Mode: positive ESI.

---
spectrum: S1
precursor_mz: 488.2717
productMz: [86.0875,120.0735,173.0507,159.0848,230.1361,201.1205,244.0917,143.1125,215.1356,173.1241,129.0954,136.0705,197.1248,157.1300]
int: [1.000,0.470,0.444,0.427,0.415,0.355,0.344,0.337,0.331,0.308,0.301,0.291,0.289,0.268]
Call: Ion formula probably C21H38N5O8+. This scan alone may not settle the call. RT 232 s.

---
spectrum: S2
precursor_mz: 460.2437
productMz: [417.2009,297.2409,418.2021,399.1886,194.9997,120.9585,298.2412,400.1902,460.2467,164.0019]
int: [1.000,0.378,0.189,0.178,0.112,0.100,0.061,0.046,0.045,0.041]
assignment: ["C18H35NaO7P+ (loss of C2H5N)",null,null,"C18H33NaO6P+ (loss of C2H7NO)",null,null,null,null,"C20H40NNaO7P+ precursor",null]
Call: C20H40NNaO7P+; most likely C20H40NO7P as [M+Na]+. No structure assigned. RT 349 s.

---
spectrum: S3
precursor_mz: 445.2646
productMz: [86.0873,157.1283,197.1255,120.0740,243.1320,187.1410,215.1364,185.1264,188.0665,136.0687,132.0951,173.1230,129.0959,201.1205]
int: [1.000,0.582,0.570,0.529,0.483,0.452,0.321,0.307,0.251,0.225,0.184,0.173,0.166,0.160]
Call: Ion formula probably C20H37N4O7+. This scan alone may not settle the call. Some main peaks are unassigned, so the spectrum may be mixed. RT 236 s.

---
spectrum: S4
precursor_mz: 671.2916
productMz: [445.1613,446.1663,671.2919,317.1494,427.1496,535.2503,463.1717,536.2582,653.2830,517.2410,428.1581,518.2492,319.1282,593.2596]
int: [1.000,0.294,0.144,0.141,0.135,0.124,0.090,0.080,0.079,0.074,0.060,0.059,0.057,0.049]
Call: Formula candidates: C33H43N4O11+ 0.11. RT 287 s.

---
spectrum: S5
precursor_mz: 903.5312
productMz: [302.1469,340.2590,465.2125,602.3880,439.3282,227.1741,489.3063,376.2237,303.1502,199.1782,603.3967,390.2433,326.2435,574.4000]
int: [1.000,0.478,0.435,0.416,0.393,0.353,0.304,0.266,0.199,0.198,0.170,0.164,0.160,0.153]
assignment: ["C11H20N5O5+","C18H34N3O3+",null,null,null,null,null,null,null,null,null,"C26H32NO2+","C17H32N3O3+","C36H52N3O3+"]
Call: Ion formula probably C48H71N8O9+. RT 287 s.

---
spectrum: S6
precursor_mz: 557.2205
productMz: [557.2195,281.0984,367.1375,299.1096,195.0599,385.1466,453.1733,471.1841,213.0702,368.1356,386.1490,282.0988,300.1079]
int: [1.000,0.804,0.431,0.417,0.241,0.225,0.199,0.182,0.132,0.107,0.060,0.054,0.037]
assignment: ["C24H38NaO13+ precursor","C12H18NaO6+",null,"C12H20NaO7+",null,"C16H26NaO9+",null,null,"C17H9+",null,null,null,null]
Call: [M+Na]+ of C24H38O13, probably CC(O)CC(=O)OC(C)CC(=O)OC(C)CC(=O)OC(C)CC(=O)OC(C)CC(=O)OC(C)CC(=O)O. Class: Carboxylic acids and derivatives. RT 321 s.
Chance of each structure for C24H38O13 [M+Na]+: CC(O)CC(=O)OC(C)CC(=O)OC(C)CC(=O)OC(C)CC(=O)OC(C)CC(=O)OC(C)CC(=O)O: 79%; none of these: 21%

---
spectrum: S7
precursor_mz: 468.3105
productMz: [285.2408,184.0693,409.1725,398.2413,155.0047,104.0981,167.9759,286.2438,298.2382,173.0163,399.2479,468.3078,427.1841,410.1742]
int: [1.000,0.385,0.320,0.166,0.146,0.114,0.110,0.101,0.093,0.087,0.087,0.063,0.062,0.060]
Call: Ion formula probably C22H47NO7P+. RT 359 s.

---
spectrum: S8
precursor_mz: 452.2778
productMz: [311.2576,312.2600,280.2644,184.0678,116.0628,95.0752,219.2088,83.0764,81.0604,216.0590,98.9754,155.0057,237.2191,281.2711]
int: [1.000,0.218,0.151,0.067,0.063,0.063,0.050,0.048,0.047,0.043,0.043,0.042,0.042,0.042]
assignment: ["C19H35O3+",null,"C18H34NO+",null,null,null,null,null,null,null,null,null,null,null]
Call: Ion formula probably C21H43NO7P+. This scan alone may not settle the call. RT 365 s.

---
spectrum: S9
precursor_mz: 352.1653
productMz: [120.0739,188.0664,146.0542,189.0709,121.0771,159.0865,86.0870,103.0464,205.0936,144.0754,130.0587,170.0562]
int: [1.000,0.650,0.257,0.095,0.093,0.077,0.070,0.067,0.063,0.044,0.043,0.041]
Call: Ion formula probably C20H22N3O3+. This scan alone may not settle the call. Some main peaks are unassigned, so the spectrum may be mixed. RT 242 s.

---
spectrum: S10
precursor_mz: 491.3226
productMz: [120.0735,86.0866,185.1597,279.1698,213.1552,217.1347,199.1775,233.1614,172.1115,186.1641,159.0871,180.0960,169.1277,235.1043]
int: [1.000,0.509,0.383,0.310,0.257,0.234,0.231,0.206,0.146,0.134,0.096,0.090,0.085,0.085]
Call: Ion formula probably C26H43N4O5+. Some main peaks are unassigned, so the spectrum may be mixed. RT 265 s.

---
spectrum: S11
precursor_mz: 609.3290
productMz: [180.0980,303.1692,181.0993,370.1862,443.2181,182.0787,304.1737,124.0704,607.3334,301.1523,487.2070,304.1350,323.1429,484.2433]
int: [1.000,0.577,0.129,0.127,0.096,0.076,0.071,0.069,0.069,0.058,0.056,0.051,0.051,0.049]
assignment: ["C5H14N3O4+","C17H23N2O3+",null,"C18H28NO7+","C24H31N2O6+",null,null,null,null,null,null,"C20H18NO2+","C24H19O+","C26H34N3O6+"]
Call: C33H45N4O7+; most likely C33H44N4O7 as [M+H]+. No structure assigned. Class: Tetrapyrroles and derivatives. RT 294 s.
Chance of each structure for C33H44N4O7 [M+H]+: CCC1=C(C)C(Cc2[nH]c(Cc3[nH]c(CC4NC(=O)C(C)=C4CCO)c(C)c3CCC(=O)O)c(CCC(=O)O)c2C)NC1=O: 30%; CC=C1C(=O)NC(Cc2[nH]c(Cc3[nH]c(=CC4NC(=O)C(C)C4CC)c(=CO)c3CCC(=O)O)c(CCC(=O)O)c2C)C1C: 4%; CCC1C(=O)NC(Cc2[nH]c(Cc3[nH]c(C=C4NC(=O)C(C)C4CC)c(C)c3CCC(=O)O)c(CCC(=O)O)c2C)C1=CO: 4%; none of these: 62%

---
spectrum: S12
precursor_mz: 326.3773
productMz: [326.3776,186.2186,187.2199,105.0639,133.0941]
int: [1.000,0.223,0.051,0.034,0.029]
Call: [M]+ of C22H48N; a weak lead is Didecyl-dimethylammonium, CCCCCCCCCC[N+](C)(C)CCCCCCCCCC or something close to it. RT 410 s.

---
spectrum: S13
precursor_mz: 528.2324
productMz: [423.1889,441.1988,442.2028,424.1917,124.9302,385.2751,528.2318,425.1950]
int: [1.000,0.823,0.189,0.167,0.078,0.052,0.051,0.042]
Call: Formula candidates: C20H39N3O11P+ 0.30. RT 374 s.

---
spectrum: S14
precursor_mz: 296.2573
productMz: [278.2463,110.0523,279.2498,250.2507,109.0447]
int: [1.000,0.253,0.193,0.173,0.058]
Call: Neutral losses: H2O to 278.2463, CH2O2 to 250.2507. RT 423 s.

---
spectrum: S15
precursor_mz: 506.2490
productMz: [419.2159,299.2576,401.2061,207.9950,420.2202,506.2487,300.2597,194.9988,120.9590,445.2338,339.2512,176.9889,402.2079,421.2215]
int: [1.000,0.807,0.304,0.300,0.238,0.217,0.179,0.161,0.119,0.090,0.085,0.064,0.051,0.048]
assignment: ["C18H37NaO7P+ (loss of C3H5NO2)","C18H35O3+","C18H35NaO6P+",null,null,"C21H42NNaO9P+ precursor",null,null,null,"C20H39NaO7P+ (loss of CH3NO2)",null,null,null,null]
Call: A weak lead: LPS 15:0, C21H42NO9P, [M+Na]+. RT 374 s.

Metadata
Source: Kyphosus vaigiensis
Instrument: maXis
Preparation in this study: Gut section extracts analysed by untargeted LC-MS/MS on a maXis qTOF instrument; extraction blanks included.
Sample: material: hindgut; treatment: Gracilaria diet; setting: farmed
Data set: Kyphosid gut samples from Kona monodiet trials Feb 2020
Tags: fish, seaweed, digestion, metabolomics
